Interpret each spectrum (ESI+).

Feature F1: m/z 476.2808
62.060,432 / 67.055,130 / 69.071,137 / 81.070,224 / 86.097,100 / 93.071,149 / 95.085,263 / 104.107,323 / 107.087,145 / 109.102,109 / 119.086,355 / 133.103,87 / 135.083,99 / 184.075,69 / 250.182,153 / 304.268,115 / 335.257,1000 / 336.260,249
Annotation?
Composition C23H43NO7P+; not identified further. A better scan would help confirm this. (p = 0.93). RT = 5.0 min

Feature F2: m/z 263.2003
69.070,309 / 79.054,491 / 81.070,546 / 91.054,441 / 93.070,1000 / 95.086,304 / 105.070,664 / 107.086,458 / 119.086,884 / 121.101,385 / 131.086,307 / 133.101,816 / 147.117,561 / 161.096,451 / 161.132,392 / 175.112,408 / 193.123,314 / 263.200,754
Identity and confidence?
Tentatively the lipid FA 17:3;O (C17H28O3, [M+H-H2O]+). (p = 0.69). RT = 5.0 min

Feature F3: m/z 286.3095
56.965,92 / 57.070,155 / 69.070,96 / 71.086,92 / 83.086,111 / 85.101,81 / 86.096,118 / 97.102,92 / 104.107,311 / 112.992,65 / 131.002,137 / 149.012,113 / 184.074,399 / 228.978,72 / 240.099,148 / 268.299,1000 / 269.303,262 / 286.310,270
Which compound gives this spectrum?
Losses from the precursor: H2O to 268.299. By mass alone: 104.107 C5H14NO+, 86.096 C5H12N+, 85.101 C6H13+, 83.086 C6H11+, 71.086 C5H11+, 69.070 C5H9+, 57.070 C4H9+. RT = 5.2 min

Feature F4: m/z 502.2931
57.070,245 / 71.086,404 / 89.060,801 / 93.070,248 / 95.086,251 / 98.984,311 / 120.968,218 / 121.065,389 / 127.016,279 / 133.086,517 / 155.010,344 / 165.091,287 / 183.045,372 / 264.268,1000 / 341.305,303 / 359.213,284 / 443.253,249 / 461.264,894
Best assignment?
Candidate ion formulas, none certain: C25H45NO7P+ 0.40. By mass alone: 95.086 C7H11+, 93.070 C7H9+, 89.060 C4H9O2+, 71.086 C5H11+, 57.070 C4H9+. RT = 5.4 min

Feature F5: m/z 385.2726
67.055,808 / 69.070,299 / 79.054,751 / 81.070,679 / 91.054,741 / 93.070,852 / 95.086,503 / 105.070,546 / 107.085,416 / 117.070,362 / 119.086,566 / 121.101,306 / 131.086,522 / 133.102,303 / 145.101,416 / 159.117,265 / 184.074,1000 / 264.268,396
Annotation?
By mass alone: 131.086 C10H11+, 119.086 C9H11+, 105.070 C8H9+, 93.070 C7H9+, 91.054 C7H7+, 81.070 C6H9+, 79.054 C6H7+, 67.055 C5H7+. RT = 5.6 min

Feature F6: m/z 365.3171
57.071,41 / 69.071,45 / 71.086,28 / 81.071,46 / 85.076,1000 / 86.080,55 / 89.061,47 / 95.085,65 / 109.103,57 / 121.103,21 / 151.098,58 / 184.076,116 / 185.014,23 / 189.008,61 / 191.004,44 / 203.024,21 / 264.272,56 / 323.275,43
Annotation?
Tentative composition C22H41N2O2+. (p = 0.53). RT = 5.8 min

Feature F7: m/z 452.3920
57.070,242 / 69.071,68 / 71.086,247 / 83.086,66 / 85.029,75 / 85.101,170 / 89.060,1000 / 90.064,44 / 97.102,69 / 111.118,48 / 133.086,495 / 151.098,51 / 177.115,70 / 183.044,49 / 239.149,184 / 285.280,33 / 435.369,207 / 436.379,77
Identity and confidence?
Tentatively CCCCCCCCCCCCCCOCCOCCOCCOCCOCCO or a related isomer (C24H50O6, [M+NH4]+). (p = 0.65). RT = 5.8 min.
Structure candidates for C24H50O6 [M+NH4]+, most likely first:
CCCCCCCCCCCCCCOCCOCCOCCOCCOCCO 0.65
other 0.35

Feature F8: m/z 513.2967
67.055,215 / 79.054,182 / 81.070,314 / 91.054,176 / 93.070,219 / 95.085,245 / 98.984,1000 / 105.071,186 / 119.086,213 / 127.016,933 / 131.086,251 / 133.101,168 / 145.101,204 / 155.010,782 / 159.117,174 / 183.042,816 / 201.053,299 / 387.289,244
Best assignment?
Candidate ion formulas, none certain: C27H46O7P+ 0.41. By mass alone: 145.101 C11H13+, 131.086 C10H11+, 119.086 C9H11+, 105.071 C8H9+, 95.085 C7H11+, 93.070 C7H9+, 81.070 C6H9+, 67.055 C5H7+. RT = 5.8 min

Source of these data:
Species: Mus musculus
Acquired on: Q-Exactive
Preparation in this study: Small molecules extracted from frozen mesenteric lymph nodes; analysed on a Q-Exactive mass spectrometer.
Sample metadata: material: mesenteric lymph node; genotype: LDLR knockout; treatment: room air control; latitude and longitude as deposited: 32.84 N, 117.26 W; time: 4 weeks; medium: high-fat diet
Dataset: Mouse Mesenteric Lymph Node Metabolites
MassIVE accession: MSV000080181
